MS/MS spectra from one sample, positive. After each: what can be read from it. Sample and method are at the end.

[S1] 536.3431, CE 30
minor:
69.0095	74.0971	97.0652	99.0445	167.0556 [C5H11O6+]	299.0618
intermediate:
60.0816	85.1017 [C6H13+]	88.1126
dominant:
102.1282
Best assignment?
Best ion formula, uncertain: C26H50NO10+. This spectrum alone may not be enough to confirm it. (p = 0.59). It comes off at 4.5 min.

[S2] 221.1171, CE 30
minor:
87.0447 [C4H7O2+ (loss of C9H10O)]	175.1117 [C12H15O+ (loss of CH2O2)]
intermediate:
57.0707 [C4H9+ (loss of C9H8O3)]	90.9772	137.0597 [C8H9O2+ (loss of C5H8O)]	161.0961 [C11H13O+ (loss of C2H4O2)]	179.1067 [C11H15O2+ (loss of C2H2O)]	193.1224 [C12H17O2+ (loss of CO)]
dominant:
165.0547 [C9H9O3+ (loss of C4H8)]	221.1172 [C13H17O3+ (precursor)]
Annotation?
Ion C13H17O3+, likely [M+H]+ of C13H16O3; structure open. (p = 0.80). It comes off at 4.5 min.

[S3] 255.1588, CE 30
dominant:
95.0860 [C7H11+ (loss of C7H12O4)]	97.0652 [C6H9O+ (loss of C8H14O3)]	99.0446 [C5H7O2+ (loss of C9H16O2)]	109.1015 [C8H13+ (loss of C6H10O4)]	111.0444 [C6H7O2+ (loss of C8H16O2)]	123.0807 [C8H11O+ (loss of C6H12O3)]	139.1118 [C9H15O+ (loss of C5H8O3)]	167.1065 [C10H15O2+ (loss of C4H8O2)]	191.1066 [C12H15O2+ (loss of C2H8O2)]	219.1019
Identity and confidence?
Ion C14H23O4+, likely [M+H]+ of C14H22O4; structure open. (p = 0.78). It comes off at 4.6 min.

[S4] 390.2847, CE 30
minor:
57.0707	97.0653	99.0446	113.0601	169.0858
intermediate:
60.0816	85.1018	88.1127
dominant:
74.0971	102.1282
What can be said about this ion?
Fragments with one fitting formula: 102.1282 C6H16N+, 88.1127 C5H14N+, 85.1018 C6H13+, 74.0971 C4H12N+. No formula scored well. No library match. The spectrum may be mixed. It comes off at 4.6 min.

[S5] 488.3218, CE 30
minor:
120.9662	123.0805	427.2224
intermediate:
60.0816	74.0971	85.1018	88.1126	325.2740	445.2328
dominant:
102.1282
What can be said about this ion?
Ranked ion formulas (unconfirmed): C25H46NO8+ (70% of fragment height). Assuming C25H46NO8+: fragments: 325.2740 C20H37O3+, 123.0805 C8H11O+, 85.1018 C6H13+. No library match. The spectrum may be mixed. It comes off at 4.6 min.

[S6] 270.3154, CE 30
minor:
57.0707 [C4H9+]	60.0816	81.0706	88.1126	91.0547	95.0860	97.0652	102.1282	113.0600
dominant:
270.3154 [C18H40N+ (precursor)]
What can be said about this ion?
Best ion formula, uncertain: C18H40N+. (p = 0.90). It comes off at 4.6 min.

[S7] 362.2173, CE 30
minor:
57.0343 [C3H5O+]
intermediate:
60.0816	85.1018 [C6H13+]	88.1126	97.0653 [C6H9O+]	99.0445 [C5H7O2+]	101.0602 [C5H9O2+]	113.0601 [C6H9O2+]
dominant:
74.0971	102.1282
Best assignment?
Best ion formula, uncertain: C17H32NO7+. (p = 0.88). It comes off at 4.7 min.

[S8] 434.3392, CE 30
minor:
97.0652 [C6H9O+]	99.0445
intermediate:
88.1126 [C5H14N+]	102.1282 [C6H16N+]
dominant:
60.0816 [C3H10N+]	74.0971 [C4H12N+]	86.0970 [C5H12N+]	125.0000 [C2H6O4P+]	184.0733 [C5H15NO4P+]	434.3393 [C23H49NO4P+ (precursor)]
What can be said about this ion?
Ion C23H49NO4P+, likely [M+H]+ of C23H48NO4P; structure open. Class: Organonitrogen compounds. (p = 0.83). It comes off at 4.7 min.
Ranked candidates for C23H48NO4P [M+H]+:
0.15 oleylphosphocholine, CCCCCCCCC=CCCCCCCCCOP(=O)([O-])OCC[N+](C)(C)C
0.85 something else

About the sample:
Organism or sample type: Homo sapiens
Acquired on: Thermo Q Exactive Orbitrap
Strain: MiaPaCa-2
Extract: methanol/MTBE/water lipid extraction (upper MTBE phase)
Material: pancreatic cancer cells
Run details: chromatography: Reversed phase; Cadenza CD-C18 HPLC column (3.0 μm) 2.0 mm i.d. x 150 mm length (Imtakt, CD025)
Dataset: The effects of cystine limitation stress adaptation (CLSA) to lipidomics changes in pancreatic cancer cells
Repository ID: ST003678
